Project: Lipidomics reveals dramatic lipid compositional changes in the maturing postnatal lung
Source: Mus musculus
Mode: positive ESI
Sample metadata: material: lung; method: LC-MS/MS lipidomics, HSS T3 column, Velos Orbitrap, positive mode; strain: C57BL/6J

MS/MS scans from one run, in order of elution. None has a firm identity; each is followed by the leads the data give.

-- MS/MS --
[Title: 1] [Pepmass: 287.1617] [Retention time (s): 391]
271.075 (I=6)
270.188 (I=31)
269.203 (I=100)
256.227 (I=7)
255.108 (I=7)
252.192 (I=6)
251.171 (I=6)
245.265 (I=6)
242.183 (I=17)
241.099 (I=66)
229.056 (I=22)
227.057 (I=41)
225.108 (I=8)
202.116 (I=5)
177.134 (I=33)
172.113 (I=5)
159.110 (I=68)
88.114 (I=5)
The ion is C18H23O3+. A better scan would help confirm this. Some main peaks are unassigned, so the spectrum may be mixed.

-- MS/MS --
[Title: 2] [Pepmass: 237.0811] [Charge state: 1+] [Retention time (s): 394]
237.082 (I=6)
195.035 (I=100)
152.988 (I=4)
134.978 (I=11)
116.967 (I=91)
Likely calcium adduct ion: CaC8H21O3S+. (p = 0.93)

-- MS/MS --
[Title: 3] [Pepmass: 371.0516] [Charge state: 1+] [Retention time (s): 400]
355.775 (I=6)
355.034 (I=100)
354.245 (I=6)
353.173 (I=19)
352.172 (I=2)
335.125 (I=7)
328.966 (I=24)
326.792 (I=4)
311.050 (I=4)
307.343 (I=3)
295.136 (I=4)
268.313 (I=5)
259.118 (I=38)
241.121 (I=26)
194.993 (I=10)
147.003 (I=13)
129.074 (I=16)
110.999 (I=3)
Likely metal adduct ion. A better scan would help confirm this. (p = 0.76)

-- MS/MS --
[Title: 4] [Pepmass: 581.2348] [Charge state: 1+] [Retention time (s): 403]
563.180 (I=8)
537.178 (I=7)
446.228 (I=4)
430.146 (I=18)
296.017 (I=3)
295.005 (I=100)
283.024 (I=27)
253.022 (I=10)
Best ion formula, uncertain: C33H33N4O6+. A better scan would help confirm this.

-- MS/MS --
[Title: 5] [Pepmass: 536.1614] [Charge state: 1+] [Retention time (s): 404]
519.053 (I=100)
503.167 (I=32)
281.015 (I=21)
Likely siloxane background ion. A better scan would help confirm this. (p = 0.93)

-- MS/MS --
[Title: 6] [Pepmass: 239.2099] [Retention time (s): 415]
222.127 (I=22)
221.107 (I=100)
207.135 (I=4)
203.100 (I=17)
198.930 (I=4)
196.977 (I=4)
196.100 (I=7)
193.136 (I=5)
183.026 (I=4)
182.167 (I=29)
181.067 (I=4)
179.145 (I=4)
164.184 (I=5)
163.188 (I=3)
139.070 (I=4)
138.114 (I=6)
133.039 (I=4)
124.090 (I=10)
The ion is C14H27N2O+. A better scan would help confirm this. Some main peaks are unassigned, so the spectrum may be mixed.

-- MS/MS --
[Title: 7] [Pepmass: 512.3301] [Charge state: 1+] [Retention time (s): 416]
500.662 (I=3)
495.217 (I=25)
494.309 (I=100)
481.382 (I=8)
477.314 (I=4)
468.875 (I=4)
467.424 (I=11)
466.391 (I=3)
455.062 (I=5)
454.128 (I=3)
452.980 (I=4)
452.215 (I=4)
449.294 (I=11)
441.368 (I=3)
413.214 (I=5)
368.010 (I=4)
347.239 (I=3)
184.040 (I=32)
Best ion formula, uncertain: C24H51NO8P+. Some main peaks are unassigned, so the spectrum may be mixed.

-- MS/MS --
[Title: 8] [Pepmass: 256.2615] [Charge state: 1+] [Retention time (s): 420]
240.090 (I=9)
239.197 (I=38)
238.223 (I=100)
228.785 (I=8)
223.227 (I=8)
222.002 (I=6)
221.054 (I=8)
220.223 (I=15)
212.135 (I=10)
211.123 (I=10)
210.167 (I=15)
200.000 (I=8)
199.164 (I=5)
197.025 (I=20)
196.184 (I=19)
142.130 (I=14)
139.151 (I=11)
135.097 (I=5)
Best ion formula, uncertain: C16H34NO+. Some main peaks are unassigned, so the spectrum may be mixed.

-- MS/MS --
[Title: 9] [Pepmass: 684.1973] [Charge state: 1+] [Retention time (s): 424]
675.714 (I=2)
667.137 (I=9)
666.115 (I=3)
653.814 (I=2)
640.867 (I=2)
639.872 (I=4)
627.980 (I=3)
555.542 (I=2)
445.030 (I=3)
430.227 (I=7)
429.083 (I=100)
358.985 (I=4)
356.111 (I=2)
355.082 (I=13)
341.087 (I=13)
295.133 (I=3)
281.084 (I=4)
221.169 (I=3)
Likely siloxane background ion. A better scan would help confirm this. (p = 0.93)

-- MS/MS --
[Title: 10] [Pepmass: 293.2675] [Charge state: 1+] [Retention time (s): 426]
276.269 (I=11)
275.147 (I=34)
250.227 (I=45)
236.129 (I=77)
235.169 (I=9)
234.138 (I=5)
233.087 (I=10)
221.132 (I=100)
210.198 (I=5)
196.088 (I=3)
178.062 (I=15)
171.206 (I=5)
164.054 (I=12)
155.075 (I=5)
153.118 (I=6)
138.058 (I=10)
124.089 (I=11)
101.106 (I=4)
The ion is C17H33N4+. A better scan would help confirm this. Some main peaks are unassigned, so the spectrum may be mixed.

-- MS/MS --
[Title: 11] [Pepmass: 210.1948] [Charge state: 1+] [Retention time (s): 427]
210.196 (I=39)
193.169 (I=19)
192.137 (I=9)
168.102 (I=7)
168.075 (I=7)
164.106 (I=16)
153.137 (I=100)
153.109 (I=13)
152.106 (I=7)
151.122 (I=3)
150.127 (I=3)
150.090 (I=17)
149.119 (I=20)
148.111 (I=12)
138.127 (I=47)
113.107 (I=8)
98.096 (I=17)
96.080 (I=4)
Main product ions: 193.169 C12H21N2+, 153.137 C9H17N2+, 138.127 C9H16N+, 113.107 C6H13N2+, 98.096 C6H12N+, 96.080 C6H10N+. Likely formula C12H23N3 ([M+H]+, ion C12H24N3+). (p = 0.84)

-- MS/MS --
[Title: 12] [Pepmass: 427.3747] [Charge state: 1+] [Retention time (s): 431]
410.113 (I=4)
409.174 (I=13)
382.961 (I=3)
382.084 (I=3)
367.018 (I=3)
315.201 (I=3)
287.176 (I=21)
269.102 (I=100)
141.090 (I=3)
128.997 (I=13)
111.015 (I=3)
The ion is C26H51O4+. A better scan would help confirm this. Some main peaks are unassigned, so the spectrum may be mixed.

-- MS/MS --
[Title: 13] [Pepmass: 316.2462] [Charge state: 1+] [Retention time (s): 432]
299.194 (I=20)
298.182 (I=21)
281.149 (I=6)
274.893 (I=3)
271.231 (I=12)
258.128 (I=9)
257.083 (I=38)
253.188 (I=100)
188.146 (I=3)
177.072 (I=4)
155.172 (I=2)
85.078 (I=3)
The ion is C17H34NO4+. A better scan would help confirm this. Some main peaks are unassigned, so the spectrum may be mixed.

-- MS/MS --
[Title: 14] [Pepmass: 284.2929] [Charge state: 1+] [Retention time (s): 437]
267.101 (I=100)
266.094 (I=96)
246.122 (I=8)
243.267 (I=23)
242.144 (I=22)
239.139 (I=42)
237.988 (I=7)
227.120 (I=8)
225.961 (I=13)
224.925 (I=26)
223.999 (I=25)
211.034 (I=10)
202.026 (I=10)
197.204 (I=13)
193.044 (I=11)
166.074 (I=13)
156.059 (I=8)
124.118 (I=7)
Best ion formula, uncertain: C18H38NO+. Some main peaks are unassigned, so the spectrum may be mixed.

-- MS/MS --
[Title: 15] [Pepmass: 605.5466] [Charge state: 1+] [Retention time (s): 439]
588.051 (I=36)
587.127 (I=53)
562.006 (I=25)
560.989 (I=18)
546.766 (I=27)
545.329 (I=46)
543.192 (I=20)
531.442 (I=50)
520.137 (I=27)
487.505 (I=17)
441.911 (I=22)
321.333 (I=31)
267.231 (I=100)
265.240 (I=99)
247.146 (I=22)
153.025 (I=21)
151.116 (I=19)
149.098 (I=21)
The ion is C39H73O4+. A better scan would help confirm this. Some main peaks are unassigned, so the spectrum may be mixed.

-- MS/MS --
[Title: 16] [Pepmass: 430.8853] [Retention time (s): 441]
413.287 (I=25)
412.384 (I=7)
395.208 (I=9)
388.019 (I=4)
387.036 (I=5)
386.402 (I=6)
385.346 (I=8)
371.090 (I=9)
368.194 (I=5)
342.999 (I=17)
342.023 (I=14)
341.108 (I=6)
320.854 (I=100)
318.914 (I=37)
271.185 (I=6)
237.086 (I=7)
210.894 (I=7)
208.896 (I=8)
Likely inorganic or metal-containing ion. A better scan would help confirm this. (p = 0.78)

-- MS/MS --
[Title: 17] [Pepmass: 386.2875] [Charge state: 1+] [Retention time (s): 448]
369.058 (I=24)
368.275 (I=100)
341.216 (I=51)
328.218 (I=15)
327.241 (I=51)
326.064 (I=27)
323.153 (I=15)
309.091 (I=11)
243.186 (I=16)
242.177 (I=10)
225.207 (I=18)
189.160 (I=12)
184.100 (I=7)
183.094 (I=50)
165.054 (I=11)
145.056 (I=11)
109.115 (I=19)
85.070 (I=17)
Best ion formula, uncertain: C21H40NO5+. Some main peaks are unassigned, so the spectrum may be mixed.

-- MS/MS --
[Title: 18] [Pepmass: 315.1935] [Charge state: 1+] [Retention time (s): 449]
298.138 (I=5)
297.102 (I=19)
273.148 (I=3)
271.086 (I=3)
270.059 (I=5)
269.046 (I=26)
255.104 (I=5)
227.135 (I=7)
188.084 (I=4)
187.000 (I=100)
The ion is C20H27O3+. A better scan would help confirm this. Some main peaks are unassigned, so the spectrum may be mixed.

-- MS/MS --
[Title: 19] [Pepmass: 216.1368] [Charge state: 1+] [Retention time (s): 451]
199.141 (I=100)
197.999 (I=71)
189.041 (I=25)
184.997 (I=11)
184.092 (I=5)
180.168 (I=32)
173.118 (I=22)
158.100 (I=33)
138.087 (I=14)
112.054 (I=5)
Best ion formula, uncertain: C14H18NO+. A better scan would help confirm this. Some main peaks are unassigned, so the spectrum may be mixed.

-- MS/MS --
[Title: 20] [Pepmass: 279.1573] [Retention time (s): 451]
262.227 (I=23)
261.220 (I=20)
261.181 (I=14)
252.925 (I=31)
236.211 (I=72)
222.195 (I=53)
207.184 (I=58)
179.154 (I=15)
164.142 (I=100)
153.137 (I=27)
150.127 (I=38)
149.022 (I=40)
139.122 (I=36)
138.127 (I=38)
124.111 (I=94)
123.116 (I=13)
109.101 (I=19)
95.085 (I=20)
Best ion formula, uncertain: C16H23O4+.

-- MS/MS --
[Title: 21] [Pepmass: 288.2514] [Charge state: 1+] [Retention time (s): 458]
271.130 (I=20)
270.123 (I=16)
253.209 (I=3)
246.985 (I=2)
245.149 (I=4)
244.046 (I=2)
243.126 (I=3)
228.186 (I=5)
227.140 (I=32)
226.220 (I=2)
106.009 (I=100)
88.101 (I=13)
The ion is C16H34NO3+. A better scan would help confirm this. Some main peaks are unassigned, so the spectrum may be mixed.

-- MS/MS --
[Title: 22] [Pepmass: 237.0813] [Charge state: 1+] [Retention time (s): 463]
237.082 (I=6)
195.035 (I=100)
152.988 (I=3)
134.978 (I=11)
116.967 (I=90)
Likely calcium adduct ion: CaC8H21O3S+. (p = 0.93)

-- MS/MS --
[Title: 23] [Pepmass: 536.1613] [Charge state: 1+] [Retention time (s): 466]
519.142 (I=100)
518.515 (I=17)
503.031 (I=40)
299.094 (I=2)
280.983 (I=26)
Likely siloxane background ion. A better scan would help confirm this. (p = 0.93)

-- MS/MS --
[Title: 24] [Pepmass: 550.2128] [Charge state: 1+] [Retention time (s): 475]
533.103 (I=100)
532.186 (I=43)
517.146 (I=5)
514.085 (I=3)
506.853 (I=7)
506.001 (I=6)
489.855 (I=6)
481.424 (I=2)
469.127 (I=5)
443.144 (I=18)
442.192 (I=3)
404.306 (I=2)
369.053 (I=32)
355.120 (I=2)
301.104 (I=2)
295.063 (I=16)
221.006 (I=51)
Likely siloxane background ion. A better scan would help confirm this. (p = 0.93)

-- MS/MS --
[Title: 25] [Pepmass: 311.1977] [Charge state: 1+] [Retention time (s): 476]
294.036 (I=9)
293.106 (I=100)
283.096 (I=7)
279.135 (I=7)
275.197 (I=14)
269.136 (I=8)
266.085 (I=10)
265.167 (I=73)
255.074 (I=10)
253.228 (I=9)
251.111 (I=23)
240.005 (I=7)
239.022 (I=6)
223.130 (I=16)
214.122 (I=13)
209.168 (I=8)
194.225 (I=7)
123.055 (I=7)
The ion is C21H27O2+. A better scan would help confirm this. Some main peaks are unassigned, so the spectrum may be mixed.
